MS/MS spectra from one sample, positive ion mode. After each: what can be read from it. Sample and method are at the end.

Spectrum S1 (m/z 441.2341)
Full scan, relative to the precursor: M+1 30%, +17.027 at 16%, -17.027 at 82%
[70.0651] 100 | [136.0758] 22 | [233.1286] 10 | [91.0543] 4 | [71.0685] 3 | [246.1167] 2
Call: C20H33N4O7+; most likely C20H29N3O7 as [M+NH4]+. No structure assigned. Retention 7.0 min. Energy setting: 50.
Peaks: m/z 70.0651 C4H8N+; m/z 136.0758 C8H10NO+; m/z 233.1286 C13H17N2O2+

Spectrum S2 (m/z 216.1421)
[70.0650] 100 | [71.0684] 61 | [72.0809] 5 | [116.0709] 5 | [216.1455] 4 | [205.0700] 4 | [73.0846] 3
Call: Likely H-Pro-Val-OH, CC(C)C(NC(=O)C1CCCN1)C(=O)O or a close isomer (C10H18N2O3, [M+H]+). Class: Carboxylic acids and derivatives. The selected precursor is its M+1 isotope peak. Retention 7.0 min. Energy setting: 50.

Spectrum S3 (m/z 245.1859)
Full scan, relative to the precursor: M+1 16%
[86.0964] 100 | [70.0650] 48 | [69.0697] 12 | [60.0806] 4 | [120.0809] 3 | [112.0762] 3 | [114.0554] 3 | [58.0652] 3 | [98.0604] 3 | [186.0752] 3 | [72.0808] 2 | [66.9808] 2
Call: Tentatively H-Leu-Ile-OH, CCC(C)C(NC(=O)C(N)CC(C)C)C(=O)O or a related isomer (C12H24N2O3, [M+H]+). Retention 7.0 min. Energy setting: 50.
Peaks: m/z 69.0697 C5H9+; m/z 70.0650 C4H8N+; m/z 86.0964 C5H12N+

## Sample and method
Organism or sample type: Escherichia coli
Mass spectrometer: Thermo Orbitrap Exploris 240
Dose: 4x MIC
Strain: clinical isolate
Time: 4 h
Material: culture supernatant
Title: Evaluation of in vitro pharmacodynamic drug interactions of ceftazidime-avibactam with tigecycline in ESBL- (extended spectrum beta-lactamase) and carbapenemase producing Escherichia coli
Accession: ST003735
